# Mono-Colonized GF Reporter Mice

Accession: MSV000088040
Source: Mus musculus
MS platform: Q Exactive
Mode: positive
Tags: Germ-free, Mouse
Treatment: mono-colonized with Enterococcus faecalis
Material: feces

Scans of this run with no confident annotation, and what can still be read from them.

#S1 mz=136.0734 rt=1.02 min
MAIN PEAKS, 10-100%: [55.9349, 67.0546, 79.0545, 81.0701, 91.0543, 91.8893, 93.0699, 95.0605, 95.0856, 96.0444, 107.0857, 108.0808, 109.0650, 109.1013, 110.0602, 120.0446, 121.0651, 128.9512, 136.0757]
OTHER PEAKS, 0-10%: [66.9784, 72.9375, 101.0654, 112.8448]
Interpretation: Best ion formula, uncertain: C8H10NO+.

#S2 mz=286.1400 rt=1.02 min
MAIN PEAKS, 10-100%: [70.0654 [C4H8N+], 86.0963 [C5H12N+], 113.0348 [C4H5N2O2+], 116.0708 [C5H10NO2+], 123.0417, 127.0506 [C5H7N2O2+], 127.0869 [C6H11N2O+], 141.1025 [C7H13N2O+], 155.0818 [C7H11N2O2+], 169.0974 [C8H13N2O2+], 172.0721 [C6H10N3O3+], 181.0840 [C8H11N3O2+•], 197.0925 [C9H13N2O3+], 211.1078 [C10H15N2O3+], 240.1343 [C11H18N3O3+]]
OTHER PEAKS, 0-10%: [67.0211, 85.0398 [C3H5N2O+], 97.0648 [C6H9O+], 99.0917 [C5H11N2+], 107.9191, 108.0790, 109.9036, 112.1368, 128.0899, 155.0686, 155.8109, 169.0910, 206.1749, 212.1116, 213.1098, 229.1545, 264.8731, 282.2499]
Interpretation: Ion C12H20N3O5+, likely [M+H]+ of C12H19N3O5; structure open. Class: Carboxylic acids and derivatives. (p = 0.76)

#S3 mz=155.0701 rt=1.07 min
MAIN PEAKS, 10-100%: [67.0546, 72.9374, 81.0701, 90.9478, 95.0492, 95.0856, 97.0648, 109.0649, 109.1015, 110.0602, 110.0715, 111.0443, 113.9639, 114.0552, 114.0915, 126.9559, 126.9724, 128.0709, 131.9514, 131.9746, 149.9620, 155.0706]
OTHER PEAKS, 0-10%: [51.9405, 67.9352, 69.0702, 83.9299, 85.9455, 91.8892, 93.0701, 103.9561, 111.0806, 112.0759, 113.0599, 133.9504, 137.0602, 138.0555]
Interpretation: Best ion formula, uncertain: C8H11O3+. Some main peaks are unassigned, so the spectrum may be mixed.

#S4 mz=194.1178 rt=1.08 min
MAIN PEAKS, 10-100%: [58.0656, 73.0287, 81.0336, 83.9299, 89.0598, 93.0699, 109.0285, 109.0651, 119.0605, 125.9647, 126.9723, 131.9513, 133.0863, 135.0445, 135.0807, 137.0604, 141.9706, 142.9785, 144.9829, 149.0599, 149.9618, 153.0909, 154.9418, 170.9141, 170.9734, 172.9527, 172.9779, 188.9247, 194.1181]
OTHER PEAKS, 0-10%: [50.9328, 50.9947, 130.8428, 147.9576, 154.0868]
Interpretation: Ion C11H16NO2+, likely [M+H]+ of C11H15NO2; structure open.

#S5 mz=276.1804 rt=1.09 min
MAIN PEAKS, 10-100%: [74.0967 [C4H12N+], 97.0649 [C6H9O+], 115.0756 [C6H11O2+], 155.0705, 197.0194]
OTHER PEAKS, 0-10%: [51.8945, 81.0912, 93.0696 [C7H9+], 95.0856 [C7H11+], 109.0653 [C7H9O+], 116.0711 [C5H10NO2+], 123.0807, 137.0601 [C8H9O2+], 151.0753 [C9H11O2+], 153.0916, 167.0703, 169.0859, 213.9226, 230.1719, 241.1073, 242.1240]
Interpretation: Best ion formula, uncertain: C13H26NO5+. (p = 0.64).
Chance of each structure for C13H22O5 [M+NH4]+: 0.12 CC(C)C1C=C(C(=O)O)OC(OCCCCO)C1; 0.88 something else

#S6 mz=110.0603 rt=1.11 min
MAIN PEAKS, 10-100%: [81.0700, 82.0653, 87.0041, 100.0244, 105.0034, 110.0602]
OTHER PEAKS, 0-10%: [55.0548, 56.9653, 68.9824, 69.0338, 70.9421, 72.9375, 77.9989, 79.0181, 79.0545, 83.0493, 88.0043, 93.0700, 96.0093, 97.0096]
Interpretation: Ion C6H8NO+, likely [M+H]+ of C6H7NO; structure open. Some main peaks are unassigned, so the spectrum may be mixed.

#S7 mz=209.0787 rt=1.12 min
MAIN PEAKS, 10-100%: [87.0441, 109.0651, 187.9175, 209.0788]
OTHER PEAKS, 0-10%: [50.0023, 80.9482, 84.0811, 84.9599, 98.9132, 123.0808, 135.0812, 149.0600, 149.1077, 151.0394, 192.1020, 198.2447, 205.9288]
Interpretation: Low-mass fragments fit 109.0651 C7H9O+, 87.0441 C4H7O2+.

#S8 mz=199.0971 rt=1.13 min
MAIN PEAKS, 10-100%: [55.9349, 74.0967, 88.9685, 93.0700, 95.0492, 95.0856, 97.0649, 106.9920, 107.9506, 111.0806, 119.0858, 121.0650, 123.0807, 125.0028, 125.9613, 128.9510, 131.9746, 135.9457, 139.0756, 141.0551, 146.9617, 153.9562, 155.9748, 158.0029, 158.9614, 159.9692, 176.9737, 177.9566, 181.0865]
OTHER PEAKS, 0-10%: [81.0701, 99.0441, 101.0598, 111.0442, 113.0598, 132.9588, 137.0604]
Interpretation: Ion formula C10H15O4+; adduct and structure open. A better scan would help confirm this. Some main peaks are unassigned, so the spectrum may be mixed.

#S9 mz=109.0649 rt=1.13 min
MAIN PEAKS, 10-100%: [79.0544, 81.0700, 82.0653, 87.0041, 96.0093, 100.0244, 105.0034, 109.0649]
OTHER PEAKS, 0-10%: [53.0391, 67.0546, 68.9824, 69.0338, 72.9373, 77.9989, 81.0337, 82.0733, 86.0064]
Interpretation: Ion formula C7H9O+; adduct and structure open. Another ion of the same compound would help confirm this. Some main peaks are unassigned, so the spectrum may be mixed.

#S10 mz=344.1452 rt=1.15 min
MAIN PEAKS, 10-100%: [70.0291 [C3H4NO+], 70.0655 [C4H8N+], 72.0810 [C4H10N+], 86.0965 [C5H12N+], 132.1022 [C6H14NO2+], 157.0609 [C6H9N2O3+], 185.0561 [C7H9N2O4+], 213.0512 [C8H9N2O5+], 298.1402 [C13H20N3O5+]]
OTHER PEAKS, 0-10%: [55.9299, 84.0811 [C5H10N+], 130.0656 [C9H8N+], 130.0867 [C6H12NO2+], 135.8500, 211.1084 [C10H15N2O3+], 271.1802, 276.1324, 281.1350]
Interpretation: Ion C14H22N3O7+, likely [M+H]+ of C14H21N3O7; structure open. A better scan would help confirm this. (p = 0.77)

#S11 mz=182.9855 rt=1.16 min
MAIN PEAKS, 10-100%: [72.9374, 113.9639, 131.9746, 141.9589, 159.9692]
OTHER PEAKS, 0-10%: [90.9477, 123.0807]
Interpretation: Likely inorganic or metal-containing ion. (p = 0.80)

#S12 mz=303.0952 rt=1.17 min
MAIN PEAKS, 10-100%: [86.0965 [C5H12N+], 101.0710 [C4H9N2O+], 127.0504 [C5H7N2O2+], 132.1022, 145.0612 [C5H9N2O3+], 156.0268 [C4H7NNaO4+], 173.0559 [C6H9N2O4+], 188.0686 [C9H11NNaO2+], 240.1347, 303.0951 [C13H16N2NaO5+ precursor]]
OTHER PEAKS, 0-10%: [72.0811, 78.9749, 84.0810 [C5H10N+], 88.0393 [C3H6NO2+], 90.9767, 97.0647 [C6H9O+], 105.0701 [C8H9+], 163.2024, 176.8648, 201.1239, 247.1287, 258.0738 [C12H13NNaO4+], 263.1158, 285.1683, 286.0691 [C13H13NNaO5+], 287.1413, 296.0049]
Interpretation: [M+Na]+ of C13H16N2O5; a weak lead is Asp-Phe, NC(CC(=O)O)C(=O)NC(Cc1ccccc1)C(=O)O or something close to it. Class: Carboxylic acids and derivatives. (p = 0.65).
Chance of each structure for C13H16N2O5 [M+Na]+: 0.65 Asp-Phe, NC(CC(=O)O)C(=O)NC(Cc1ccccc1)C(=O)O; 0.04 H-phe-asp-oh, NC(Cc1ccccc1)C(=O)NC(CC(=O)O)C(=O)O; 0.31 something else

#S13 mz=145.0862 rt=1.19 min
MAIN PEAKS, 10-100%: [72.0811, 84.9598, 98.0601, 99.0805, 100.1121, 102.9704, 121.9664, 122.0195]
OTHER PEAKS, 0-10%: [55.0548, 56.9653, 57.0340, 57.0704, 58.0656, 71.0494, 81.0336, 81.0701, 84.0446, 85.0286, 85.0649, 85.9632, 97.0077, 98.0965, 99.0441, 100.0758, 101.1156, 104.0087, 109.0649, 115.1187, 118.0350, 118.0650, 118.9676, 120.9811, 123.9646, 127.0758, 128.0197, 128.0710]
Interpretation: Ion C7H13O3+, likely [M+H]+ of C7H12O3; structure open. Some main peaks are unassigned, so the spectrum may be mixed.

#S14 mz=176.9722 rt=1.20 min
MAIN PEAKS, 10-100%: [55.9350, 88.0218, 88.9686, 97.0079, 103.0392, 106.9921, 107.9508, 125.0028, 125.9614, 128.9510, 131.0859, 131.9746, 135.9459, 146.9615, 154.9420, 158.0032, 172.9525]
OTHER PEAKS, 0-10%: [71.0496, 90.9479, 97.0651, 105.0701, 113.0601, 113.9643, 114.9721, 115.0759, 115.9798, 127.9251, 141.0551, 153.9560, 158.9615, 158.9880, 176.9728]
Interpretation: Likely inorganic or metal-containing ion. (p = 0.80)

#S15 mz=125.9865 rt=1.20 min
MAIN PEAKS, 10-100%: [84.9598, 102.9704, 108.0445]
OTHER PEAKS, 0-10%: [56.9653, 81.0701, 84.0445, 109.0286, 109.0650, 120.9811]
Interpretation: Likely calcium adduct ion: CaC3H4NO2+. (p = 0.65)

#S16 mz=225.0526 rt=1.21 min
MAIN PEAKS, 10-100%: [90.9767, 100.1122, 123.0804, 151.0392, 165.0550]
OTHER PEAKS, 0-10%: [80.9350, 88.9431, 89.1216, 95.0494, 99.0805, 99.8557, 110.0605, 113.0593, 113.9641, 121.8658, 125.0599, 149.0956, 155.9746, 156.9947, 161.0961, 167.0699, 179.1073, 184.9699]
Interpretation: Best ion formula, uncertain: C9H14KO4+. Another ion of the same compound would help confirm this.
